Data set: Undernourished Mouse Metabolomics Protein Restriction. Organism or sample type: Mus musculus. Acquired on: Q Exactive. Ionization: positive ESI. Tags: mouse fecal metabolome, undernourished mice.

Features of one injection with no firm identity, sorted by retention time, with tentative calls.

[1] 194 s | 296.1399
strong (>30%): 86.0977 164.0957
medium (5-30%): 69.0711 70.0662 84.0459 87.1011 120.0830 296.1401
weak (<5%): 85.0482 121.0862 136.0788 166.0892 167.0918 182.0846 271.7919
Ion formula probably C17H18N3O2+. The call may need more than this one scan.

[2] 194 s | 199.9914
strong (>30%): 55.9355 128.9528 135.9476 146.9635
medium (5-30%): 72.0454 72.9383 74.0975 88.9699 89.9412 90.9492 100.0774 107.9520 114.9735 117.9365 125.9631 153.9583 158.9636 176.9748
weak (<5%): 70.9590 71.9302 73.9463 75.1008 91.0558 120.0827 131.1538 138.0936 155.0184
Reads as inorganic or metal-containing ion.

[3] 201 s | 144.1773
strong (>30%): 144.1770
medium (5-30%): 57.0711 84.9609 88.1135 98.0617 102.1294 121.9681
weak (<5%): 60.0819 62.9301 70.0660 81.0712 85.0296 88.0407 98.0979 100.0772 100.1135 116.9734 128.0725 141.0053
Precursor loses C3H6 to 102.1294, C4H8 to 88.1135.

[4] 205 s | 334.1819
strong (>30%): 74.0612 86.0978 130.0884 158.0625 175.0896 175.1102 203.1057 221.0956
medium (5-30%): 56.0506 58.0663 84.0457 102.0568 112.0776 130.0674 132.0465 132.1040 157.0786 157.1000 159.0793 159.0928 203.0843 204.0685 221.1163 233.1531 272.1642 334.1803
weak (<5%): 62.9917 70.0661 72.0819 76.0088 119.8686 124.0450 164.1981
C14H28N3O4S+; most likely C14H27N3O4S as [M+H]+. No structure assigned. This scan alone may not settle the call.
Peak assignments: 334.1803 C14H28N3O4S+ (precursor) | 233.1531 C13H19N3O+• | 221.1163 C13H17O3+ | 221.0956 C8H17N2O3S+ | 204.0685 C8H14NO3S+ | 203.1057 C13H15O2+ | 203.0843 C8H15N2O2S+ | 175.1102 C10H13N3+• | 175.0896 C7H15N2OS+ | 158.0625 C7H12NOS+ | 157.0786 C7H13N2S+ | 70.0661 C4H8N+
Possible structures for C14H27N3O4S [M+H]+ (probability): Ala-Ile-Met, CCC(C)C(NC(=O)C(C)N)C(=O)NC(CCSC)C(=O)O: 0.23 | Ala-Leu-Met, CSCCC(NC(=O)C(CC(C)C)NC(=O)C(C)N)C(=O)O: 0.06 | other: 0.71

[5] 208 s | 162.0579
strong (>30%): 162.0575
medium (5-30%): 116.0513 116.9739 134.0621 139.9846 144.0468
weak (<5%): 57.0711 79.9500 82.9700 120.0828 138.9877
Ion formula probably C6H12NO2S+. This ion alone may not settle the call.

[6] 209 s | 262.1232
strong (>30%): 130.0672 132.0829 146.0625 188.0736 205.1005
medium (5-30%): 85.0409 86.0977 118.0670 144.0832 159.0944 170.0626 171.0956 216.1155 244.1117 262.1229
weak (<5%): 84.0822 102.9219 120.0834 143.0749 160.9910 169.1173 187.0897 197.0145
Ion formula probably C10H20N3O3S+.
Peak assignments: 262.1229 C10H20N3O3S+ (precursor) | 244.1117 C10H18N3O2S+ (H2O lost) | 216.1155 C9H18N3OS+ (CH2O2 lost) | 205.1005 C8H17N2O2S+ (C2H3NO lost) | 188.0736 C8H14NO2S+ (C2H6N2O lost) | 171.0956 C8H15N2S+ (C2H5NO3 lost) | 170.0626 C8H12NOS+ (C2H8N2O2 lost) | 159.0944 C7H15N2S+ | 146.0625 C6H12NOS+ | 144.0832 C7H14NS+ | 120.0834 C5H14NS+

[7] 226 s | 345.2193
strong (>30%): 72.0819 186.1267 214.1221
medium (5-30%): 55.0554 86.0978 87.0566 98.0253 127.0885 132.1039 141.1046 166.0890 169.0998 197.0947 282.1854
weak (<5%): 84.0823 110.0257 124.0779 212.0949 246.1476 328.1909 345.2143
Ion formula probably C20H29N2O3+. This scan alone may not settle the call.

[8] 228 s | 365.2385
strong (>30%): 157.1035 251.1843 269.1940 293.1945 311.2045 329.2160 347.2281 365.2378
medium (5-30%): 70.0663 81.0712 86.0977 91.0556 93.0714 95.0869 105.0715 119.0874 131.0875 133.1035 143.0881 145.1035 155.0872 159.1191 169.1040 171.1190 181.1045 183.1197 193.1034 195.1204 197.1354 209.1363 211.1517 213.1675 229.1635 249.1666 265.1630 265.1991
Precursor loses H2O to 347.2281, 2 H2O to 329.2160.

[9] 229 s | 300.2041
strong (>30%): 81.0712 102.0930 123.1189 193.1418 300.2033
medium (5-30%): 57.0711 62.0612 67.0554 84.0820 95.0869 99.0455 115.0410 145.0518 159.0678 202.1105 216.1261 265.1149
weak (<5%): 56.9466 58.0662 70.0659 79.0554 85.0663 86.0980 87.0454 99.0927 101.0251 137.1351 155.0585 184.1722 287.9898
Ion formula probably C13H26N5O3+. The call may need more than this one scan.

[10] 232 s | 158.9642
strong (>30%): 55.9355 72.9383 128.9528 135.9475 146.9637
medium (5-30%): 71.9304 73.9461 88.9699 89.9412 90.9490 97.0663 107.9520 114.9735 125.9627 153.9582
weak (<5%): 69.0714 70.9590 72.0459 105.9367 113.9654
Reads as inorganic or metal-containing ion.

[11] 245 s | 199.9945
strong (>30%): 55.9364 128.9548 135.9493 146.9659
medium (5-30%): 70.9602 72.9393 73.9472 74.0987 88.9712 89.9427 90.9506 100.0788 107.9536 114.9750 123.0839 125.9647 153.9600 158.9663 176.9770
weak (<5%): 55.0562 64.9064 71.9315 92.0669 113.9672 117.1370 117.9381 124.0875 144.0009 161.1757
Reads as inorganic or metal-containing ion.

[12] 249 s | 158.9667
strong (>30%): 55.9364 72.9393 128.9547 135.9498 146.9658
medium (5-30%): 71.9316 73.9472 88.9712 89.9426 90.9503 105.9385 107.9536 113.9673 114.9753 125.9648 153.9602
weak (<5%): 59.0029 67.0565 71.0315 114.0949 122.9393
Reads as inorganic or metal-containing ion.

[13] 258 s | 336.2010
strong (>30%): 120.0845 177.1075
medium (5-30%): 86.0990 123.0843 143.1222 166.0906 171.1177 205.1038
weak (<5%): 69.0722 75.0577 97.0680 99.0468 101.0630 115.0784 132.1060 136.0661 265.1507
Ion formula probably C15H30NO7+. This scan alone may not settle the call. Much of the strong signal is not assigned to this ion.

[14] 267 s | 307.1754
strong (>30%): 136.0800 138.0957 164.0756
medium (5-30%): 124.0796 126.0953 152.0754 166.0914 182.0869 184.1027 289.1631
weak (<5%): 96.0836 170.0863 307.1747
Ion formula probably C14H27O7+. This ion alone may not settle the call. Much of the strong signal is not assigned to this ion.

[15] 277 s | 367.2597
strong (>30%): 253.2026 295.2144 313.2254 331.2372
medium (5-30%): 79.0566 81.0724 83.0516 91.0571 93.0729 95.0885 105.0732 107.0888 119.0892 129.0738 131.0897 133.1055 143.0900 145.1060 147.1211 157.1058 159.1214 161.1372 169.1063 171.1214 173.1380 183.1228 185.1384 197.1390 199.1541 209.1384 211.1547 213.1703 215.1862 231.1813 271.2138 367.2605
Precursor loses 2 H2O to 331.2372. Candidate ion formulas, none certain: C20H35N2O4+, score 0.55. Top candidate: [M+H]+ of C20H34N2O4.
